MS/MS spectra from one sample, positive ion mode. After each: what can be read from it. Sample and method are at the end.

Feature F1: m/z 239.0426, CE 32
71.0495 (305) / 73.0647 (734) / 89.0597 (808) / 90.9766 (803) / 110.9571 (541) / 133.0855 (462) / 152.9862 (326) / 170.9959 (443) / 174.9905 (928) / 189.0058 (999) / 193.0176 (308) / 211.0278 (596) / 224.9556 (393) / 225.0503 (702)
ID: By mass alone: 89.0597 C4H9O2+, 73.0647 C4H9O+, 71.0495 C4H7O+. Possible markers: 89.0597 (polyethylene glycol unit). Candidate ion formulas, none certain: C6H12N2O6P+ (score 0.13, explains 43%). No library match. The spectrum may be mixed. Retention time: 1093 s.

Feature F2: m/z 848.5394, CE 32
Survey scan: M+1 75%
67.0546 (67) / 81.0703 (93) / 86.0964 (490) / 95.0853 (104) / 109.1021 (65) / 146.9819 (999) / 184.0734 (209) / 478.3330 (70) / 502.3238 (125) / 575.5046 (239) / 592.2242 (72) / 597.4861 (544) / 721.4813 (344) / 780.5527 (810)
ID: By mass alone: 95.0853 C7H11+, 86.0964 C5H12N+, 81.0703 C6H9+, 67.0546 C5H7+. Formula: undetermined. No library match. Retention time: 1094 s.

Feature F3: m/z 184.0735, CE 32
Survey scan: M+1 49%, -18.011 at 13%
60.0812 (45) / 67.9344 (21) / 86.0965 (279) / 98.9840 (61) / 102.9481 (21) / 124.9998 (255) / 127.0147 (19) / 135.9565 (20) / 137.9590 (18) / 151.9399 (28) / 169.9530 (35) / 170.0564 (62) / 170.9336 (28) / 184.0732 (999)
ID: Losses from the precursor: C3H9N to 124.9998, H3PO4 to 86.0965. By mass alone: 170.0564 C6H8N3O3+, 86.0965 C5H12N+, 60.0812 C3H10N+. Formula: undetermined. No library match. Retention time: 1094 s.

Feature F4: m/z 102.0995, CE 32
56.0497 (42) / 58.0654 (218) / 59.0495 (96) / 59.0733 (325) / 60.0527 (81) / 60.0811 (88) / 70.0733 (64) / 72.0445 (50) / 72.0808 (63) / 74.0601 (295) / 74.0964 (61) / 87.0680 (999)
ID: Formula: undetermined. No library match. The spectrum may be mixed. Retention time: 1094 s.

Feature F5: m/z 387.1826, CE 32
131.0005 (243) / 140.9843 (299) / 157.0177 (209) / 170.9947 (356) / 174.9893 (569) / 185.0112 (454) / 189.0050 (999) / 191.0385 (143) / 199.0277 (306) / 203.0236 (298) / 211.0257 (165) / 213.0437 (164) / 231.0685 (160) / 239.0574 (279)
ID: Reads as metal adduct ion. Retention time: 1096 s.

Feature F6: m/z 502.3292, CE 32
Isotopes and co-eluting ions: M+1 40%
67.0544 (39) [C5H7+] / 71.0732 (53) / 81.0699 (48) [C6H9+] / 86.0965 (513) [C5H12N+] / 95.0855 (41) [C7H11+] / 98.9842 (18) / 125.0000 (166) [C2H6O4P+] / 136.9997 (18) / 163.0157 (208) [C5H8O4P+] / 181.0260 (42) [C5H10O5P+] / 184.0735 (65) [C5H15NO4P+] / 443.2563 (117) [C23H40O6P+ (C3H9N lost)] / 502.3294 (999) [precursor]
ID: C26H49NO6P+; most likely C26H48NO6P as [M+H]+. No structure assigned. Likely class: Glycerophospholipids. Retention time: 1098 s.

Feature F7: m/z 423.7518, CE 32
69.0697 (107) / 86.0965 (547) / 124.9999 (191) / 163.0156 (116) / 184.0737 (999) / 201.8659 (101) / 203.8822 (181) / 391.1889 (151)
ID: By mass alone: 86.0965 C5H12N+, 69.0697 C5H9+. Formula: undetermined. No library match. Retention time: 1101 s.

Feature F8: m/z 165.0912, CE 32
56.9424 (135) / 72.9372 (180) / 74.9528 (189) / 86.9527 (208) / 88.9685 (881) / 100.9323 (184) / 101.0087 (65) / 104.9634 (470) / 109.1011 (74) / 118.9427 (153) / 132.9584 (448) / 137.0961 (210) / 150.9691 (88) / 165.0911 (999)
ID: Reads as inorganic or metal-containing ion. The spectrum may be mixed. Retention time: 1101 s.

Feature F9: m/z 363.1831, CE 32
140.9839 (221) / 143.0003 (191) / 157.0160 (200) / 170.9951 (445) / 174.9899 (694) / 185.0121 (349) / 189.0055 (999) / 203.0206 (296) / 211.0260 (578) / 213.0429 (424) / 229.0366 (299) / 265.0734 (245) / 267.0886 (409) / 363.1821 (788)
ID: Reads as metal adduct ion. Retention time: 1102 s.

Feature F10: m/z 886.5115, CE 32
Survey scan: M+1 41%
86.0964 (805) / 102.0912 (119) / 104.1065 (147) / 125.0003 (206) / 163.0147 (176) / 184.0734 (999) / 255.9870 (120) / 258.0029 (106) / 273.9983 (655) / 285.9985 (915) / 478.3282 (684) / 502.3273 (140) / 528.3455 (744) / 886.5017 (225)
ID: By mass alone: 102.0912 C5H12NO+, 86.0964 C5H12N+. Formula: undetermined. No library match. Retention time: 1104 s.

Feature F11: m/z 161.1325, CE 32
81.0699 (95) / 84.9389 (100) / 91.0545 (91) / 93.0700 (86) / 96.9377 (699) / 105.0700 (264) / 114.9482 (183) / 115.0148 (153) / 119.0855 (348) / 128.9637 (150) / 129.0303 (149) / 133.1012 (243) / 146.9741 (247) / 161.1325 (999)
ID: Tentative composition C12H17+. The spectrum may be mixed. Retention time: 1107 s.

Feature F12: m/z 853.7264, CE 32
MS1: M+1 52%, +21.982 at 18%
67.0544 (45) [C5H7+] / 71.0856 (46) [C5H11+] / 81.0699 (68) [C6H9+] / 83.0857 (31) [C6H11+] / 85.1013 (34) [C6H13+] / 95.0856 (83) [C7H11+] / 109.1013 (48) [C8H13+] / 123.1169 (29) [C9H15+] / 239.2370 (26) [C16H31O+] / 551.5037 (79) [C35H67O4+] / 573.4851 (79) [C35H66NaO4+] / 575.5041 (106) [C37H67O4+] / 597.4862 (154) [C37H66NaO4+] / 853.7265 (999) [precursor]
ID: Tentative composition C53H98NaO6+. Retention time: 1108 s.

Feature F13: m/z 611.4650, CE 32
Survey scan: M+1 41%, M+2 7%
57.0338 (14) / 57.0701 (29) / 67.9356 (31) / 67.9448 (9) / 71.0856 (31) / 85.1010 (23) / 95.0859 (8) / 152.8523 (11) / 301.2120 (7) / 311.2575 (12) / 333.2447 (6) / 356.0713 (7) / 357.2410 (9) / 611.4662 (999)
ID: By mass alone: 95.0859 C7H11+, 85.1010 C6H13+, 71.0856 C5H11+, 57.0701 C4H9+, 57.0338 C3H5O+. Formula: undetermined. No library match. Retention time: 1108 s.

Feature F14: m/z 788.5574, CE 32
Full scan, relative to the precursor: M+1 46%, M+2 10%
67.0544 (84) [C5H7+] / 69.0336 (67) [C4H5O+] / 79.0544 (72) [C6H7+] / 81.0700 (105) [C6H9+] / 86.0965 (483) [C5H12N+] / 93.0700 (78) [C7H9+] / 95.0856 (101) [C7H11+] / 146.9820 (999) [C2H5NaO4P+] / 184.0737 (253) / 185.0770 (84) / 279.2688 (153) [C19H35O+] / 605.4916 (230) / 729.4842 (502) [C41H71NaO7P+ (C3H9N lost)] / 788.5576 (219) [precursor]
ID: Likely the lipid PC O-36:5 (C44H80NO7P, [M+Na]+). Retention time: 1108 s.

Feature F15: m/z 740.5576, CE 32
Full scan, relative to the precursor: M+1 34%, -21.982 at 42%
57.0339 (160) [C3H5O+] / 57.0702 (482) [C4H9+] / 69.0699 (87) [C5H9+] / 71.0857 (488) [C5H11+] / 83.0856 (100) [C6H11+] / 85.1013 (360) [C6H13+] / 86.0965 (842) [C5H12N+] / 146.9819 (999) [C2H5NaO4P+] / 184.0737 (162) / 535.5076 (330) / 551.5056 (194) [C35H67O4+] / 557.4951 (274) [C37H65O3+] / 681.4844 (983) [C37H71NaO7P+ (C3H9N lost)] / 740.5602 (664) [precursor]
ID: Likely the lipid PC O-32:1 (C40H80NO7P, [M+Na]+). Retention time: 1109 s.

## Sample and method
Organism or sample type: Homo sapiens
Instrument: Thermo Q Exactive HF-X Orbitrap
Preparation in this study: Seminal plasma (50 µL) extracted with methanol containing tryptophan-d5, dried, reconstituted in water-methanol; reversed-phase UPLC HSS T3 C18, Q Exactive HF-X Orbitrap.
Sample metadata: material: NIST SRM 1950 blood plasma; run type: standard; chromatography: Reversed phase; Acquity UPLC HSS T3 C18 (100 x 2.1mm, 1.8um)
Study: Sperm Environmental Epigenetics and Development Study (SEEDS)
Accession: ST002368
